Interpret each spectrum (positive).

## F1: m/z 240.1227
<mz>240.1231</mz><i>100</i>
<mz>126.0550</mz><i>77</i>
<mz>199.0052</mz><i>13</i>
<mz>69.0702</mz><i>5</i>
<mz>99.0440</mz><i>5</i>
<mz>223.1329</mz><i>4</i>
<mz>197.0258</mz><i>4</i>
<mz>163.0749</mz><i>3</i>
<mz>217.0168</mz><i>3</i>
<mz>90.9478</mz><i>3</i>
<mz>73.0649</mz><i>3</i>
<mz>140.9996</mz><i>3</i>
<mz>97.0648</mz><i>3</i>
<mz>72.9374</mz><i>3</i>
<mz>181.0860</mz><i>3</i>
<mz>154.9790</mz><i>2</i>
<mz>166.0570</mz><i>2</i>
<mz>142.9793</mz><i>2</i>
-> C12H18NO4+; most likely C12H17NO4 as [M+H]+. No structure assigned. This scan alone may not settle the call. Confidence 0.76. RT = 2.4 min.
Peaks:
- 240.1231 = precursor
- 163.0749 = C10H11O2+ loss of C2H7NO2
- 126.0550 = C6H8NO2+
- 99.0440 = C5H7O2+
- 73.0649 = C4H9O+
- 69.0702 = C5H9+

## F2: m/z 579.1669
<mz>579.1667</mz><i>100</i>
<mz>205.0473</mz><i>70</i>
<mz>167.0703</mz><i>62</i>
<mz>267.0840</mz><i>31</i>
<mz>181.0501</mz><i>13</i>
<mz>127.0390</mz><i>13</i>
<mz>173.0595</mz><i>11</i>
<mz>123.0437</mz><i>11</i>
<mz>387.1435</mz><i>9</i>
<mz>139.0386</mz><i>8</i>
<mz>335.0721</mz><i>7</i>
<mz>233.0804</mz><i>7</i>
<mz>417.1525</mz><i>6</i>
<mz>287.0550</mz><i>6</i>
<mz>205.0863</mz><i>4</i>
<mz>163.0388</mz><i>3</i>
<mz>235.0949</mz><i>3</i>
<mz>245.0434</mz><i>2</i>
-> C25H32NaO14+; most likely C25H32O14 as [M+Na]+. No structure assigned. Confidence 0.82. RT = 2.4 min.
Peaks:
- 579.1667 = precursor
- 417.1525 = C20H26NaO8+
- 387.1435 = C21H23O7+
- 287.0550 = C15H11O6+
- 267.0840 = C11H16NaO6+
- 235.0949 = C11H16NaO4+
- 233.0804 = C13H13O4+
- 205.0863 = C12H13O3+
- 205.0473 = C9H10NaO4+
- 181.0501 = C9H9O4+
- 173.0595 = C11H9O2+
- 167.0703 = C9H11O3+
- 163.0388 = C9H7O3+
- 139.0386 = C7H7O3+
- 127.0390 = C6H7O3+
- 123.0437 = C7H7O2+
Possible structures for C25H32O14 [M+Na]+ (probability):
- COc1cc(C(=O)OCC2OC(Oc3c(OC)cc(C(O)C(O)CO)cc3OC)C(O)C(O)C2O)ccc1O (in silico): 13%
- other: 87%

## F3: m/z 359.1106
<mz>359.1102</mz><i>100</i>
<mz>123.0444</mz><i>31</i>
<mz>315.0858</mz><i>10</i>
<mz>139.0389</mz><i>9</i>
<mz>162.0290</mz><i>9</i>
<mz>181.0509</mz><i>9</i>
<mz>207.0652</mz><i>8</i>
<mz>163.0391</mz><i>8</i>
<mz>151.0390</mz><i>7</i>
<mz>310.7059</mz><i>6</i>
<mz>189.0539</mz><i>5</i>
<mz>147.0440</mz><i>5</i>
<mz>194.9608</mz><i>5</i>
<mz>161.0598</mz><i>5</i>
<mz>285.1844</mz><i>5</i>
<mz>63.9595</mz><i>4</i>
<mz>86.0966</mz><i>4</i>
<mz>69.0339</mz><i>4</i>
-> By mass alone: 139.0389 C7H7O3+, 123.0444 C7H7O2+, 86.0966 C5H12N+, 69.0339 C4H5O+. RT = 2.4 min

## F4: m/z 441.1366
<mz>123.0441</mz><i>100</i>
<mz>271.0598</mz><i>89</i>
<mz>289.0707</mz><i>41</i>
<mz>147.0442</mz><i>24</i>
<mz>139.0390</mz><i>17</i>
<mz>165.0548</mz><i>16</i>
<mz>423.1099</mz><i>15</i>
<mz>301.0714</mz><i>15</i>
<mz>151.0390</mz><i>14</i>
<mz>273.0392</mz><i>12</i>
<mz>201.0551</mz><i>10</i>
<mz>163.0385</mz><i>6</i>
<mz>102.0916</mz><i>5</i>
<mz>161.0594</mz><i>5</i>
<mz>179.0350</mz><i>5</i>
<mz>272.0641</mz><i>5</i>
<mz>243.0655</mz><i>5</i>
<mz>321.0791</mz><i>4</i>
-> By mass alone: 139.0390 C7H7O3+, 123.0441 C7H7O2+, 102.0916 C5H12NO+. RT = 2.4 min

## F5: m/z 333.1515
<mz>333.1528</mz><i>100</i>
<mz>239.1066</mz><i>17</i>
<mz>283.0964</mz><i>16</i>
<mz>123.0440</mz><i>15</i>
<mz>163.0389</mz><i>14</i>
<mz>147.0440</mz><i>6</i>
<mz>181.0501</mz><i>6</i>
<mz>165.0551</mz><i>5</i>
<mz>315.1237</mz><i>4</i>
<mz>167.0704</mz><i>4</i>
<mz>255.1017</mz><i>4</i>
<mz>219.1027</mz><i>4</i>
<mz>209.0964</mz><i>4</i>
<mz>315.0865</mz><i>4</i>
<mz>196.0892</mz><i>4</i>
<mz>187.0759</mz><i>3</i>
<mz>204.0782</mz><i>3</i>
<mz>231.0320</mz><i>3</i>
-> Likely calcium adduct ion: CaC13H29N2O3S+. Confidence 0.52. RT = 2.4 min

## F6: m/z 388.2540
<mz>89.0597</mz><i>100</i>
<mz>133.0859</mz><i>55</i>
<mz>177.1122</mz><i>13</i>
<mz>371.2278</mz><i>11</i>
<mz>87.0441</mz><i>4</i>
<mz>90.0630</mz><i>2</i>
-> [M+NH4]+ of C16H34O9, probably Octaethylene glycol, OCCOCCOCCOCCOCCOCCOCCOCCO. Likely class: Organooxygen compounds. Confidence 0.80. RT = 2.4 min.
Peaks:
- 371.2278 = C16H35O9+ loss of NH3
- 177.1122 = C8H17O4+ from *CCOCCOCCOCCO
- 133.0859 = C6H13O3+ from *CCOCCOCCO
- 89.0597 = C4H9O2+ from *CCOCCO
Possible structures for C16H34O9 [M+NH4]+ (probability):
- Octaethylene glycol, OCCOCCOCCOCCOCCOCCOCCOCCO: 80%
- other: 20%

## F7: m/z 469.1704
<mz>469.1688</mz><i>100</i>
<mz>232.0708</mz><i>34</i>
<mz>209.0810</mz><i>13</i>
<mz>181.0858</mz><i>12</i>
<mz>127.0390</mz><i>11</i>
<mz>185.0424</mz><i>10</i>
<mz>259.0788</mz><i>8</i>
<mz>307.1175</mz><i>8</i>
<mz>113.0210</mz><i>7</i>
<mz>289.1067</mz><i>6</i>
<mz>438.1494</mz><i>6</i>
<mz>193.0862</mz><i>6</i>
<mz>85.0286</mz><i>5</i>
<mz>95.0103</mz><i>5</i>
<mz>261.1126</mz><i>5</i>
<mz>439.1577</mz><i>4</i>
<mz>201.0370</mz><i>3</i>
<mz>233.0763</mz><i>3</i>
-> [M+Na]+ of C20H30O11; a weak lead is COc1cc(C=CCO)cc(OC)c1OC(CO)COC1OC(CO)C(O)C(O)C1O or something close to it. Confidence 0.59. RT = 2.4 min.
Peaks:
- 469.1688 = precursor
- 439.1577 = C19H28NaO10+ loss of CH2O
- 438.1494 = C19H27NaO10+•
- 307.1175 = C16H19O6+
- 261.1126 = C15H17O4+
- 259.0788 = C9H16NaO7+
- 232.0708 = C11H13NaO4+•
- 209.0810 = C11H13O4+
- 201.0370 = C6H10NaO6+
- 193.0862 = C11H13O3+
- 185.0424 = C6H10NaO5+
- 181.0858 = C10H13O3+
- 127.0390 = C6H7O3+
- 113.0210 = C3H6NaO3+
- 95.0103 = C3H4NaO2+
- 85.0286 = C4H5O2+
Possible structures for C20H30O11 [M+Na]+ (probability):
- COc1cc(C=CCO)cc(OC)c1OC(CO)COC1OC(CO)C(O)C(O)C1O: 59%
- other: 41%

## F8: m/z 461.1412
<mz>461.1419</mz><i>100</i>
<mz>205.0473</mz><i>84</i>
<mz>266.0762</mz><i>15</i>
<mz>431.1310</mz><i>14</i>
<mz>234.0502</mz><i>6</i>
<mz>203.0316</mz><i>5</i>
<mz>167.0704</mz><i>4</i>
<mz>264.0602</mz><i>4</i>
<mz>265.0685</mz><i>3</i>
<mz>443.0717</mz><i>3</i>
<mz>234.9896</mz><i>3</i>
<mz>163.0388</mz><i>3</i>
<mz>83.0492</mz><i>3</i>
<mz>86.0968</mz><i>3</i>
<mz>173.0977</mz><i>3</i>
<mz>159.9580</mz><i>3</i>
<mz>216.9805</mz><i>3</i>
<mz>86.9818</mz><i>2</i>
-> C21H26NaO10+; most likely C21H26O10 as [M+Na]+. No structure assigned. Confidence 0.88. RT = 2.4 min.
Peaks:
- 461.1419 = precursor
- 431.1310 = C20H24NaO9+ loss of CH2O
- 266.0762 = C11H15NaO6+•
- 205.0473 = C9H10NaO4+
- 203.0316 = C9H8NaO4+
- 167.0704 = C9H11O3+
Possible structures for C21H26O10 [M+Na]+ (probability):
- COc1cc(C(O)C(CO)Oc2c(OC)cc(C(=O)C(O)CO)cc2OC)ccc1O (in silico): 16%
- other: 84%

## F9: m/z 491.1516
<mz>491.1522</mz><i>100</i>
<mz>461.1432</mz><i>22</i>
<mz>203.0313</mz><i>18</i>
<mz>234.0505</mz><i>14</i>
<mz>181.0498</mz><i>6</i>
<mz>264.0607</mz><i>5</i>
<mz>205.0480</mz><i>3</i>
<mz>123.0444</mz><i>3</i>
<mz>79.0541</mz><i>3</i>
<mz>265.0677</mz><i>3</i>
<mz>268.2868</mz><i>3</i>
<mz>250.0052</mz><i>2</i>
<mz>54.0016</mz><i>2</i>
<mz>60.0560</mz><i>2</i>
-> C22H28NaO11+; most likely C22H28O11 as [M+Na]+. No structure assigned. Confidence 0.88. RT = 2.4 min.
Peaks:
- 491.1522 = precursor
- 461.1432 = C21H26NaO10+ loss of CH2O
- 265.0677 = C11H14NaO6+
- 264.0607 = C11H13NaO6+•
- 234.0505 = C10H11NaO5+•
- 205.0480 = C9H10NaO4+
- 203.0313 = C9H8NaO4+
- 181.0498 = C9H9O4+
- 123.0444 = C7H7O2+
- 79.0541 = C6H7+
Possible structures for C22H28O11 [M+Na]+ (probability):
- COc1cc(C(O)C(CO)Oc2c(OC)cc(C(=O)C(O)CO)cc2OC)cc(OC)c1O (in silico): 20%
- other: 80%

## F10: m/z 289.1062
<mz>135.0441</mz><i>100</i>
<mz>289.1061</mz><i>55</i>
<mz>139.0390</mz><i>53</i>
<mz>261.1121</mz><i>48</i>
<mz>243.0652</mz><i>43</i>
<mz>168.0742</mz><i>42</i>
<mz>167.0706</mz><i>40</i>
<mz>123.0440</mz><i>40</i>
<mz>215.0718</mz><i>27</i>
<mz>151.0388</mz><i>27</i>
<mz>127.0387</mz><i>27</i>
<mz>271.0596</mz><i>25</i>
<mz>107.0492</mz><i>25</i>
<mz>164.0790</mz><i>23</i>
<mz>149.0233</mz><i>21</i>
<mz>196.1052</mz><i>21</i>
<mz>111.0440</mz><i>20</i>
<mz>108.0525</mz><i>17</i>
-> Best ion formula, uncertain: C16H17O5+. This scan alone may not settle the call. Confidence 0.86. RT = 2.5 min.
Peaks:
- 289.1061 = precursor
- 261.1121 = C15H17O4+ loss of CO
- 243.0652 = C14H11O4+ loss of C2H6O
- 167.0706 = C9H11O3+
- 151.0388 = C8H7O3+
- 149.0233 = C8H5O3+
- 139.0390 = C7H7O3+
- 135.0441 = C8H7O2+
- 127.0387 = C6H7O3+
- 123.0440 = C7H7O2+
- 111.0440 = C6H7O2+
- 107.0492 = C7H7O+

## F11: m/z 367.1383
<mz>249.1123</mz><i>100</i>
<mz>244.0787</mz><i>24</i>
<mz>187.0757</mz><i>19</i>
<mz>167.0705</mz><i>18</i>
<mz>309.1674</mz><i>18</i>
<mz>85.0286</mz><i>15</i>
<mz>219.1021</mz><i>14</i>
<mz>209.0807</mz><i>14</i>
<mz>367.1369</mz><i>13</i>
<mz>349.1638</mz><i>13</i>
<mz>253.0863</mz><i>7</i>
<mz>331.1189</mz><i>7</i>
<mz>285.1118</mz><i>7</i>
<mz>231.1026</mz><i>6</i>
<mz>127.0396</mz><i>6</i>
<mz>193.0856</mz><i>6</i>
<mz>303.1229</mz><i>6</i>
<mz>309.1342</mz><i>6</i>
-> C18H23O8+; most likely C18H22O8 as [M+H]+. No structure assigned. Confidence 0.76. RT = 2.5 min.
Peaks:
- 367.1369 = precursor
- 331.1189 = C18H19O6+ loss of 2 H2O
- 309.1342 = C16H21O6+ loss of C2H2O2
- 303.1229 = C17H19O5+ loss of CH2O2 + H2O
- 285.1118 = C17H17O4+ loss of CH6O4
- 253.0863 = C16H13O3+
- 249.1123 = C14H17O4+
- 231.1026 = C14H15O3+
- 219.1021 = C13H15O3+
- 209.0807 = C11H13O4+
- 193.0856 = C11H13O3+
- 187.0757 = C12H11O2+
- 167.0705 = C9H11O3+
- 127.0396 = C6H7O3+
- 85.0286 = C4H5O2+

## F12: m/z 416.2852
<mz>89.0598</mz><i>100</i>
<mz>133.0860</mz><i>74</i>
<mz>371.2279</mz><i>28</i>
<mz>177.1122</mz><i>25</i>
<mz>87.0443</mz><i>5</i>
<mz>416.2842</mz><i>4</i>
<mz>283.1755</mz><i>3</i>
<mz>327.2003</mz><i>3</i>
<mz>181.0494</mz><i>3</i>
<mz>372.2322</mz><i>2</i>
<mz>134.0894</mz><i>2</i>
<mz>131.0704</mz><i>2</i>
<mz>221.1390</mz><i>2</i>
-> C18H42NO9+; most likely C18H38O9 as [M+NH4]+. No structure assigned. Confidence 0.84. RT = 2.5 min.
Peaks:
- 416.2842 = precursor
- 371.2279 = C16H35O9+ loss of C2H7N
- 177.1122 = C8H17O4+
- 133.0860 = C6H13O3+
- 89.0598 = C4H9O2+
- 87.0443 = C4H7O2+
Possible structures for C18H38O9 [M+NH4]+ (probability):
- 3,6,9,12,15,18,21,24-octaoxahexacosan-1-ol, CCOCCOCCOCCOCCOCCOCCOCCOCCO: 41%
- other: 59%

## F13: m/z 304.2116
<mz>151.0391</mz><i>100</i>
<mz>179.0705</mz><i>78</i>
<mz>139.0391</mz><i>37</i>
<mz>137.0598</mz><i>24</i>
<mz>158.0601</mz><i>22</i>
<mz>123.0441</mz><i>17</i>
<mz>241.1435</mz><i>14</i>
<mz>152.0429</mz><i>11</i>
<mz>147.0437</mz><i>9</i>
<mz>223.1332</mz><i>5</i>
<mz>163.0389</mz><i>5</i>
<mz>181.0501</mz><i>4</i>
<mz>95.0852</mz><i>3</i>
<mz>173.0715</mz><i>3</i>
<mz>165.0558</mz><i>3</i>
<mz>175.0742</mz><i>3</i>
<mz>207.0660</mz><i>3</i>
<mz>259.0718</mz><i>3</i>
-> Unassigned. RT = 2.5 min

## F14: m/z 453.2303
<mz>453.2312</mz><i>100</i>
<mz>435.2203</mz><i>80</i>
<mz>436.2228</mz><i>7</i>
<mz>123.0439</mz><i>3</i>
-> C19H34N4NaO7+; most likely C19H34N4O7 as [M+Na]+. No structure assigned. Another ion of the same compound would help confirm this. Confidence 0.72. RT = 2.5 min.
Peaks:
- 453.2312 = precursor
- 435.2203 = C19H32N4NaO6+ loss of H2O

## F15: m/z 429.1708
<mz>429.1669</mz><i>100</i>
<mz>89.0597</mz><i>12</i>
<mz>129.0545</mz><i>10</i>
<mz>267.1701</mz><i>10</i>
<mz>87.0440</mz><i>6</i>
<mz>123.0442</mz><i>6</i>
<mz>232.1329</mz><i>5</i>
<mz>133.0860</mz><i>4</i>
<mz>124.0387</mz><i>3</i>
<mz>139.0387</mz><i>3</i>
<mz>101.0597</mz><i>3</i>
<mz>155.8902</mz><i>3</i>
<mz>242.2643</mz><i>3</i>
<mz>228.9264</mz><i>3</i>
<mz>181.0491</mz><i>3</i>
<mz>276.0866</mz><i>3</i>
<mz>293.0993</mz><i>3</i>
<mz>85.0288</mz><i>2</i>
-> By mass alone: 133.0860 C6H13O3+, 129.0545 C6H9O3+, 123.0442 C7H7O2+, 101.0597 C5H9O2+, 89.0597 C4H9O2+, 87.0440 C4H7O2+, 85.0288 C4H5O2+. Commonly read as 133.0860 (polyethylene glycol unit), 89.0597 (polyethylene glycol unit), though other structures fit. Ranked ion formulas (unconfirmed): C15H29N2O12+ (score 0.48, explains 76%). RT = 2.5 min

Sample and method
MS platform: Q Exactive
Run type: blank
Method: C18 RP-UHPLC Q Exactive positive
Data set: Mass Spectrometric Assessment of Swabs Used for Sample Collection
